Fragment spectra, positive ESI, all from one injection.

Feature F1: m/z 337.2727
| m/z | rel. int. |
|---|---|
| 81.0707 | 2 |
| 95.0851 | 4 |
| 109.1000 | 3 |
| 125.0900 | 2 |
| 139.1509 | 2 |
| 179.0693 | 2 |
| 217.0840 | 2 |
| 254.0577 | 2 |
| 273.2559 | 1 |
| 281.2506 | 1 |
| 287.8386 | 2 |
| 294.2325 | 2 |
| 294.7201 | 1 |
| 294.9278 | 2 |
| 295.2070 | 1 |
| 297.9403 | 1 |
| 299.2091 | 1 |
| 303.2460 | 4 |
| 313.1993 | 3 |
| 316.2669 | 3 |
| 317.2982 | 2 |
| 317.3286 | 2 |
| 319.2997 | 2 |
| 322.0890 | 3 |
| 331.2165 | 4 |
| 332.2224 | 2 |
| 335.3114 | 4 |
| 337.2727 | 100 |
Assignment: Neutral losses: CH2O2 + H2O to 273.2559. Low-mass fragments fit 81.0707 C6H9+. Retention time: 10.3 min.

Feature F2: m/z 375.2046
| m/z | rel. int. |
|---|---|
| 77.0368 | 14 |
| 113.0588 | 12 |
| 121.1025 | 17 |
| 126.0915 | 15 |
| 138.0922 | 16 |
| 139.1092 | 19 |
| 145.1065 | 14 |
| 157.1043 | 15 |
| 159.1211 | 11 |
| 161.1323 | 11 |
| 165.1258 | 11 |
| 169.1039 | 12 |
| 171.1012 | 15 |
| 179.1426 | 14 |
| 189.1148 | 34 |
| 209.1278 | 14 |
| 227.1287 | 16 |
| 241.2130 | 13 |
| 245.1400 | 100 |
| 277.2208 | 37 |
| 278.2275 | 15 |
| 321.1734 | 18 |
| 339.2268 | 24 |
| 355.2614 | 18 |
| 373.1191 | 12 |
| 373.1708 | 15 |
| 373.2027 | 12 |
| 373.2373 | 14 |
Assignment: Ion formula probably C18H31O8+. A better scan would help confirm this. Much of the strong signal is not assigned to this ion. Retention time: 4.0 min.

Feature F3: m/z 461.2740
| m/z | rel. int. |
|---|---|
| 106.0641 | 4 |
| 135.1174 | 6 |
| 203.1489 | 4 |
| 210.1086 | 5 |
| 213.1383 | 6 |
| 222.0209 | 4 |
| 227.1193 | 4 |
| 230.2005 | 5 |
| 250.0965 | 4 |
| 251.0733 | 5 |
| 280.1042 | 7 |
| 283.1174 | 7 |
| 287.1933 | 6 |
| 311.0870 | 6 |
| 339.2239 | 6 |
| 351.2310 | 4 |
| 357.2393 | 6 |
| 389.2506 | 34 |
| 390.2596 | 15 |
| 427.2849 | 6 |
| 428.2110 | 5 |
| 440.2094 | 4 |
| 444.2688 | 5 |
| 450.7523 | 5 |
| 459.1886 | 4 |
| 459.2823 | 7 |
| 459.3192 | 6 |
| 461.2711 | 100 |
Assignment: Ion formula probably C21H42NaO9+. This ion alone may not settle the call. Retention time: 4.8 min.

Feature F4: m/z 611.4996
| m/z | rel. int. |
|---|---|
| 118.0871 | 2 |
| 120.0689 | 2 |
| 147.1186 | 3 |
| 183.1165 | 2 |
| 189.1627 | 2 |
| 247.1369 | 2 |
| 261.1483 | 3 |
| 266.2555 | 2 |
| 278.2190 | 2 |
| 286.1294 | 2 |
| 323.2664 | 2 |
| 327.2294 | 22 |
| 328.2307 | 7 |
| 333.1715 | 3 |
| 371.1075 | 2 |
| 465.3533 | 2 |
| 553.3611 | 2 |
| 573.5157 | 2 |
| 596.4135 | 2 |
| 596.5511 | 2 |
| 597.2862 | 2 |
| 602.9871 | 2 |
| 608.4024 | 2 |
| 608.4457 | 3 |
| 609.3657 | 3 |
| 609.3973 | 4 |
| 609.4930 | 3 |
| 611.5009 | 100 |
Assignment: Low-mass fragments fit 147.1186 C11H15+, 118.0871 C5H12NO2+. Retention time: 10.4 min.

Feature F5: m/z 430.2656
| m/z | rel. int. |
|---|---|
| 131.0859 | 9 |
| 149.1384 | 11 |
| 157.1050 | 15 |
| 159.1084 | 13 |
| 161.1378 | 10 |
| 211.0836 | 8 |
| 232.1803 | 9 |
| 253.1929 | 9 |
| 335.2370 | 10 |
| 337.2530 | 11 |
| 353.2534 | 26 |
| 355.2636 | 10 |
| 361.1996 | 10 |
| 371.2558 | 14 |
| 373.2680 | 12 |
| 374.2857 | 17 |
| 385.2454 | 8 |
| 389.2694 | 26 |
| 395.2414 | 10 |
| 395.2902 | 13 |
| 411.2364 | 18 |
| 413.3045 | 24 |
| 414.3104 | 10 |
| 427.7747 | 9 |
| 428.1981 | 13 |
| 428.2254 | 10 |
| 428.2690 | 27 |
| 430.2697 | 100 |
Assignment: Neutral losses: CH3NO to 385.2454. Low-mass fragments fit 131.0859 C10H11+. Retention time: 5.2 min.

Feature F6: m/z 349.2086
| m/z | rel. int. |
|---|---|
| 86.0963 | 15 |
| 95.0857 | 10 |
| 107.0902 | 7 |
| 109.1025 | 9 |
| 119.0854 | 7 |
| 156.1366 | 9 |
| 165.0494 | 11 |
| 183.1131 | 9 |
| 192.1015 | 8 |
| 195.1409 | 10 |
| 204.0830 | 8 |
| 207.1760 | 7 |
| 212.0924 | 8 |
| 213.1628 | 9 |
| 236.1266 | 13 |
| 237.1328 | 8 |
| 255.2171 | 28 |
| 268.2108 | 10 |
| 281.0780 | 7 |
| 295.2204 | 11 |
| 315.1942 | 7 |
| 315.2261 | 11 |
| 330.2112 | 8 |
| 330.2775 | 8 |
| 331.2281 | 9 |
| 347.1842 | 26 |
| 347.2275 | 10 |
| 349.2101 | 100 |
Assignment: Ion formula probably C17H30N2NaO4+. This ion alone may not settle the call. Retention time: 4.8 min.

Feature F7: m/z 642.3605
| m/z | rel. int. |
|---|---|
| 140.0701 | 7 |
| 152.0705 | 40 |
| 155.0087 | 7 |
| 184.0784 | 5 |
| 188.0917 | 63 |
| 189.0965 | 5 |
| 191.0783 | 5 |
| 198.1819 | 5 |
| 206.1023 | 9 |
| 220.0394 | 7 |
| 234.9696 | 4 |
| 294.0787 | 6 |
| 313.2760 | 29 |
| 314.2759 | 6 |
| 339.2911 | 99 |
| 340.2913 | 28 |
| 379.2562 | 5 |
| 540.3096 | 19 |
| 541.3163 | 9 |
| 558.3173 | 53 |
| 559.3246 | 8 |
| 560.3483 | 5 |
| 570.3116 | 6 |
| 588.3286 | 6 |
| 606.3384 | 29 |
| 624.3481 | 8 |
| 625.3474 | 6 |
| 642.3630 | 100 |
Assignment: Neutral losses: 2 H2O to 606.3384. Ranked ion formulas (unconfirmed): C31H52N3O11+ (91% of fragment height). Retention time: 7.4 min.

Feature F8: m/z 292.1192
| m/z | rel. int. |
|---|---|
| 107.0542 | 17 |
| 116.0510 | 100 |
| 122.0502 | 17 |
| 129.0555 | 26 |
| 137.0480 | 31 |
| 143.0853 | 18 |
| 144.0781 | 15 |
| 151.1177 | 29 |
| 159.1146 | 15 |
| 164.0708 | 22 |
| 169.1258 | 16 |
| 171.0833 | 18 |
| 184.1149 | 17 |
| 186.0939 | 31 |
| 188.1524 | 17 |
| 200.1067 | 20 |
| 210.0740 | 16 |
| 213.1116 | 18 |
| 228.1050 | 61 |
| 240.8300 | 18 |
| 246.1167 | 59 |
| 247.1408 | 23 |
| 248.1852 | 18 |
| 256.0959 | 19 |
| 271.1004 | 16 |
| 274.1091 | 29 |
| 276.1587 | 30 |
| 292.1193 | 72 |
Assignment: Likely formula C15H17NO5 ([M+H]+, ion C15H18NO5+). Retention time: 3.3 min.

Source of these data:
Source: Mus musculus
Acquired on: maXis
Material: feces
Method: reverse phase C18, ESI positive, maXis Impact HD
Strain: C57Bl/6
Genotype: Cd8a knockout
Health: NASH, HCC, CD8KO
Antibiotics: none
Treatment: high-fat diet
Time: 11 months
Extract: ethanol-water (9:1)
Dataset: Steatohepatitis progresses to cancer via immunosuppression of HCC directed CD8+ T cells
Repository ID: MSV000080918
